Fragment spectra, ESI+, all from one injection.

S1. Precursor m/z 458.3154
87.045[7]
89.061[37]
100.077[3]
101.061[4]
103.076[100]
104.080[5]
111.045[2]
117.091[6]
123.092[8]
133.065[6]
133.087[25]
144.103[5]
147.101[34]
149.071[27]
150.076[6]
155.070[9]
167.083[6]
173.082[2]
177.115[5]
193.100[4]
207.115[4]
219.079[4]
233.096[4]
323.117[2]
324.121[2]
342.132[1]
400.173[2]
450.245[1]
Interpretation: Small ions: 89.061 C4H9O2+, 87.045 C4H7O2+. Commonly read as 89.061 (polyethylene glycol unit), though other structures fit. RT 234 s.

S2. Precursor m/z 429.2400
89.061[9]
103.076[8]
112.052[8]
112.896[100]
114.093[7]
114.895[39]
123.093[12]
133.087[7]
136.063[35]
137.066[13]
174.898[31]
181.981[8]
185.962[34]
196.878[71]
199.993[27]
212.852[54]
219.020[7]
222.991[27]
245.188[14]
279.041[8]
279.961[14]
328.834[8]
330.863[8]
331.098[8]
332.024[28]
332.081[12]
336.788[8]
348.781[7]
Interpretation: Small ions: 123.093 C7H11N2+, 89.061 C4H9O2+. RT 21 s.

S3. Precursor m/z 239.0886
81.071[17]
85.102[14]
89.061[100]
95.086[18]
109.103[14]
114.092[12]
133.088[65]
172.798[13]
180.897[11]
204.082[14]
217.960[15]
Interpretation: Small ions: 109.103 C8H13+, 95.086 C7H11+, 89.061 C4H9O2+, 85.102 C6H13+, 81.071 C6H9+. Commonly read as 89.061 (polyethylene glycol unit), though other structures fit. RT 720 s.

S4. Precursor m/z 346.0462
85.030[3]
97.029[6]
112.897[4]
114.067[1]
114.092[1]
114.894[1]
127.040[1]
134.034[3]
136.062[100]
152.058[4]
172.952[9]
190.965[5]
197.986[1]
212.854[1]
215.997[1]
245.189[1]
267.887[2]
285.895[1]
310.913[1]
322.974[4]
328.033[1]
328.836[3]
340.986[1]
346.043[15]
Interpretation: Unassigned. RT 21 s.

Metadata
Organism or sample type: Homo sapiens
Mass spectrometer: Q Exactive
Study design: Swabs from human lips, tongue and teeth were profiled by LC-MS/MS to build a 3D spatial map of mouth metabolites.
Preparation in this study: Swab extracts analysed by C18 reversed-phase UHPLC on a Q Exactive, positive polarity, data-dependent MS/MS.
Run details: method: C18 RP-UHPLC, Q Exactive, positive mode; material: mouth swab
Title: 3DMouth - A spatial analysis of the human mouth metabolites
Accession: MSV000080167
